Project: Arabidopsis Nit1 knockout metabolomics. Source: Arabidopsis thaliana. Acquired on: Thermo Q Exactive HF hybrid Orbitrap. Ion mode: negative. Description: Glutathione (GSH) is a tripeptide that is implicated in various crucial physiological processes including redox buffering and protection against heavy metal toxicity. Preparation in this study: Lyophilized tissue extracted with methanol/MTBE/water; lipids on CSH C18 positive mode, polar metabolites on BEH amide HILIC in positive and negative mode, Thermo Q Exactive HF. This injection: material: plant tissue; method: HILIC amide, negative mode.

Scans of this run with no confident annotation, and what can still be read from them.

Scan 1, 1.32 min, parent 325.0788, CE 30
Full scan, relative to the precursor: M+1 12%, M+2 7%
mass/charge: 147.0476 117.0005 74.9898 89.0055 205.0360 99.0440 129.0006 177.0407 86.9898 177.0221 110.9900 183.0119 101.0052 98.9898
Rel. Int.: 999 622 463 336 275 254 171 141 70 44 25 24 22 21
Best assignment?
Tentative formulas, best first: C15H18ClN2O2S- (90% of fragment height). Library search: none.

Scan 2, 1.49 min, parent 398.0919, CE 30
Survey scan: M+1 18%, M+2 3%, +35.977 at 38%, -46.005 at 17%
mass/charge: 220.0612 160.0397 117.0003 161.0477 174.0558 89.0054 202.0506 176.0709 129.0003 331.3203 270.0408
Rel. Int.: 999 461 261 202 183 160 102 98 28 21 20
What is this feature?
Tentative formulas, best first: C17H20NO8S- (94% of fragment height). Assuming C17H20NO8S-: peaks explained: 202.0506 C11H8NO3-, 176.0709 C10H10NO2-, 174.0558 C10H8NO2-, 160.0397 C9H6NO2-, 117.0003 C4H5O2S-, 89.0054 C3H5OS-. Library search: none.

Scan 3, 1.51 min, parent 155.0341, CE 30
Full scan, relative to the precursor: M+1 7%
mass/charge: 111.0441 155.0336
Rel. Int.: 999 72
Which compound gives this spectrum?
Tentative composition C7H7O4-. This ion alone may not settle the call. Confidence 0.85.
Annotated peaks: 155.0336 = C7H7O4- (precursor) | 111.0441 = C6H7O2- (loss of CO2)

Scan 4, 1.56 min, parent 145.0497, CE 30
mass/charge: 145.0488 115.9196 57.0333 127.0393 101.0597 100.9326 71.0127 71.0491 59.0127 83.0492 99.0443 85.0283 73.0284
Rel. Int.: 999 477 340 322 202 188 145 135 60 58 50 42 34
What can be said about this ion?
Composition C6H9O4-; not identified further. Confidence 0.99. The spectrum may be mixed.
Annotated peaks: 145.0488 = C6H9O4- (precursor) | 127.0393 = C6H7O3- (loss of H2O) | 101.0597 = C5H9O2- (loss of CO2) | 99.0443 = C5H7O2- (loss of CH2O2) | 85.0283 = C4H5O2- (loss of C2H4O2) | 83.0492 = C5H7O- (loss of CH2O3) | 73.0284 = C3H5O2- (loss of C3H4O2) | 71.0491 = C4H7O- (loss of C2H2O3) | 71.0127 = C3H3O2- (loss of C3H6O2) | 59.0127 = C2H3O2- (loss of C4H6O2) | 57.0333 = C3H5O- (loss of C3H4O3)

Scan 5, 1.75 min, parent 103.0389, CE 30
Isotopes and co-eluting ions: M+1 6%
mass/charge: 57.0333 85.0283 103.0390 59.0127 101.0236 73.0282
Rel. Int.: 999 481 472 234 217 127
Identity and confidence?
Neutral losses: H2O to 85.0283, CH2O to 73.0282, CH2O2 to 57.0333. Formula: undetermined. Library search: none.

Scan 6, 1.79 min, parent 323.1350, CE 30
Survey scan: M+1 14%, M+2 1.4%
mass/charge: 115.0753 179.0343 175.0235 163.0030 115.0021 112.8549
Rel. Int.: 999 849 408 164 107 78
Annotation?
Tentative composition C13H23O9-. Confidence 0.58.
Annotated peaks: 175.0235 = C6H7O6- (loss of C7H16O3) | 115.0753 = C6H11O2- | 115.0021 = C4H3O4-

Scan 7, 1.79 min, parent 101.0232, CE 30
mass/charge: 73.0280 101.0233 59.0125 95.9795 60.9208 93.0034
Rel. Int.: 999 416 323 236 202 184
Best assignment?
Neutral losses: CO to 73.0280, C2H2O to 59.0125. Formula: undetermined. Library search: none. The spectrum may be mixed.

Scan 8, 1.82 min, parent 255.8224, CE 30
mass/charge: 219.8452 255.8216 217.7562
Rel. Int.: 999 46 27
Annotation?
Reads as inorganic or metal-containing ion. This scan alone may not settle the call. Confidence 0.78.

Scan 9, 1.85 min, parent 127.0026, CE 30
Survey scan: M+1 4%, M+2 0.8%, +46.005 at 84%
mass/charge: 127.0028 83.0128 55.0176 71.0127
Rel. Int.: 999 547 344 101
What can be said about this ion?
Ion C5H3O4-, likely [M-H]- of C5H4O4; structure open. Confidence 0.85.
Possible structures for C5H4O4 [M-H]- (probability): 3-formyl-4-oxobut-2-enoic acid, O=CC(C=O)=CC(=O)O: 5% | 2-oxo-3H-furan-3-carboxylic acid, O=C(O)C1C=COC1=O: 4% | 3,4-dihydroxy-5-methylidenefuran-2-one, C=C1OC(=O)C(O)=C1O: 4% | 5-oxo-2H-furan-3-carboxylic acid, O=C1C=C(C(=O)O)CO1: 3% | something else: 84%
Annotated peaks: 127.0028 = C5H3O4- (precursor) | 83.0128 = C4H3O2- (loss of CO2) | 71.0127 = C3H3O2- (loss of C2O2) | 55.0176 = C3H3O- (loss of C2O3)

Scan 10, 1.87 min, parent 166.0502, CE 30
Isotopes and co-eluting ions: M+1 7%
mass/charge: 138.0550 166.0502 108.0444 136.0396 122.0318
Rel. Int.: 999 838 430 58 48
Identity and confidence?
[M-H]- of C8H9NO3; best candidate, uncertain: Pyridoxal, Cc1ncc(CO)c(C=O)c1O. Class: Pyridines and derivatives. Confidence 0.68.
Possible structures for C8H9NO3 [M-H]- (probability): Pyridoxal, Cc1ncc(CO)c(C=O)c1O: 68% | 6-methyl-1,3-dihydrofuro[3,4-c]pyridine-3,7-diol, Cc1ncc2c(c1O)COC2O: 7% | 3-hydroxy-5-(hydroxymethyl)-4-methylpyridine-2-carbaldehyde, Cc1c(CO)cnc(C=O)c1O: 4% | something else: 21%
Annotated peaks: 166.0502 = C8H8NO3- (precursor) | 138.0550 = C7H8NO2- (loss of CO) | 136.0396 = C7H6NO2- (loss of CH2O) | 108.0444 = C6H6NO- (loss of C2H2O2)

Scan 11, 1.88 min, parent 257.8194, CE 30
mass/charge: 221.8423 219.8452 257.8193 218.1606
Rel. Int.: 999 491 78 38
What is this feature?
Reads as inorganic or metal-containing ion. Confidence 0.80.

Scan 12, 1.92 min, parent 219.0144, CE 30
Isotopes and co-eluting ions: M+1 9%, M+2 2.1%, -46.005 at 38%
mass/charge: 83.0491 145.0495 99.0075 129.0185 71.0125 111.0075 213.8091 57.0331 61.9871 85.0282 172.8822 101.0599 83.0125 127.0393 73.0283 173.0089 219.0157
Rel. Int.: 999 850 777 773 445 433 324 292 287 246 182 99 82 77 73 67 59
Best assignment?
Tentative composition C7H7O8-. Confidence 0.62.
Annotated peaks: 173.0089 = C6H5O6- (loss of CH2O2) | 129.0185 = C5H5O4- (loss of C2H2O4) | 111.0075 = C5H3O3- (loss of C2H4O5) | 99.0075 = C4H3O3- (loss of C3H4O5) | 85.0282 = C4H5O2- (loss of C3H2O6) | 83.0125 = C4H3O2- (loss of C3H4O6) | 73.0283 = C3H5O2- (loss of C4H2O6) | 71.0125 = C3H3O2- (loss of C4H4O6) | 57.0331 = C3H5O- (loss of C4H2O7)

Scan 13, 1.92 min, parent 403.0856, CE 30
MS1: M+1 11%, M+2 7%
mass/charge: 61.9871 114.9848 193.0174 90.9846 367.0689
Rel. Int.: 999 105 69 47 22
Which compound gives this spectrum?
Reads as inorganic or metal-containing ion. Confidence 0.80.

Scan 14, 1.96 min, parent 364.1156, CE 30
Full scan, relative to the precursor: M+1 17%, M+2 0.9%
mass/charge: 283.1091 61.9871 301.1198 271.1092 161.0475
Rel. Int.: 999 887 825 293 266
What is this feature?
Tentative formulas, best first: C14H23NO8P- (100% of fragment height). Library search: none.

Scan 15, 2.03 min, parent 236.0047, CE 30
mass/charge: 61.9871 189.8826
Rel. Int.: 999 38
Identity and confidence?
Tentative formulas, best first: C6H6NO9- (72% of fragment height); C7H10NO4S2- (72% of fragment height). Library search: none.
